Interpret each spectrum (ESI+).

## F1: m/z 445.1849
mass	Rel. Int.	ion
119.0856	999	C9H11+
149.0596	137	C9H9O2+
118.0862	103
133.0645	62	C9H9O+
145.9963	49
ID: Ion formula probably C24H29O8+. A better scan would help confirm this. Estimated probability 0.86. RT 4.6 min.

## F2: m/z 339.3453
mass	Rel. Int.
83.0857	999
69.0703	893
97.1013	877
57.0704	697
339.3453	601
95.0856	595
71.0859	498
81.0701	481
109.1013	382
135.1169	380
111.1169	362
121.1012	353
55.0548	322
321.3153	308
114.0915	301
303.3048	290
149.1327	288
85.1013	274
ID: A weak lead: FA 22:1 amide, C22H43NO, [M+H]+. The selected precursor is its M+1 isotope peak. Estimated probability 0.91. RT 8.9 min.

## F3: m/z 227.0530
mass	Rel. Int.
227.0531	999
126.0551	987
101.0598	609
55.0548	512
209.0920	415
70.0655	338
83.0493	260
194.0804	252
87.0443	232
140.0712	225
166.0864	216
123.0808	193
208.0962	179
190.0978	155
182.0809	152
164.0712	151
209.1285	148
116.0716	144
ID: Fragments with one fitting formula: 101.0598 C5H9O2+, 87.0443 C4H7O2+, 83.0493 C5H7O+, 55.0548 C4H7+. RT 0.6 min.

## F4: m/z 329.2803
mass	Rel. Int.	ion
84.0810	999	C5H10N+
266.2482	209	C17H32NO+ (CH5NO2 lost)
329.2805	201	precursor
130.0865	132	C6H12NO2+ (C12H25NO lost)
147.1127	83	C6H15N2O2+ (C12H22O lost)
199.2188	56
286.1242	55
137.0580	55
110.9834	55
274.8966	53
69.0705	48	C5H9+
ID: Tentatively Lauroyl Lysine, CCCCCCCCCCCC(=O)NCCCCC(N)C(=O)O or a related isomer (C18H36N2O3, [M+H]+). Likely class: Carboxylic acids and derivatives. Estimated probability 0.64. RT 4.9 min.
Ranked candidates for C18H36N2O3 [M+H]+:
  Lauroyl Lysine, CCCCCCCCCCCC(=O)NCCCCC(N)C(=O)O (0.64)
  Lys-C12:0, CCCCCCCCCCCC(=O)NC(CCCCN)C(=O)O (0.10)
  none of these (0.26)

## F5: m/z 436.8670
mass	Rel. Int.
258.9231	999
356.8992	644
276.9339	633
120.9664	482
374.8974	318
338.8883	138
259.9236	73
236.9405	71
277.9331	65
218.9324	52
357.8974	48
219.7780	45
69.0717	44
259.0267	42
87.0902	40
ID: Reads as inorganic or metal-containing ion. Estimated probability 0.80. RT 0.3 min.

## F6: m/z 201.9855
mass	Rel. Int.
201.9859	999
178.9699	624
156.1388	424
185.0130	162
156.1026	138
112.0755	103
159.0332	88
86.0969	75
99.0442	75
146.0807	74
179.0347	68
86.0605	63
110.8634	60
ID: Not annotated. RT 0.7 min.

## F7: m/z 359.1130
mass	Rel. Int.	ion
359.1130	999	precursor
281.0822	423
309.0751	335
267.0661	254	C16H11O4+ (C3H8O3 lost)
291.0654	248	C18H11O4+ (CH8O3 lost)
327.0874	245	C18H15O6+ (CH4O lost)
299.0917	187	C17H15O5+ (C2H4O2 lost)
253.0862	165	C16H13O3+ (C3H6O4 lost)
341.1039	144
313.1072	140	C18H17O5+ (CH2O2 lost)
223.0758	122	C15H11O2+ (C4H8O5 lost)
239.0700	100	C15H11O3+ (C4H8O4 lost)
323.0930	91
283.0930	85
95.0492	82	C6H7O+
295.0969	76	C18H15O4+ (CH2O2 + H2O lost)
235.0763	71	C16H11O2+ (C3H8O5 lost)
147.0451	58	C9H7O2+
ID: The ion is C19H19O7+. Estimated probability 1.00. RT 2.8 min.
Ranked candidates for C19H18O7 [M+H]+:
  Spectomycin A2, COC(=CC(=O)O)C1c2cc3cccc(O)c3c(O)c2C(=O)CC1(C)O (0.21)
  B-norviridin enol, COC1C(=O)C(=CO)C2(O)C(=O)c3c(ccc4c3CCC4=O)C2(C)C1O (0.15)
  none of these (0.64)

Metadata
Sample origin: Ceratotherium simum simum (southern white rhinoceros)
Mass spectrometer: Q Exactive
Health: healthy
Setting: zoo
Latitude and longitude as deposited: 32.88 N, 117.23 W
Sex: female
Extract: methanol-water (1:1)
Method: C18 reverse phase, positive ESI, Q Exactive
Material: feces
Data set: SD Zoo - Rhino fecal samples 2019
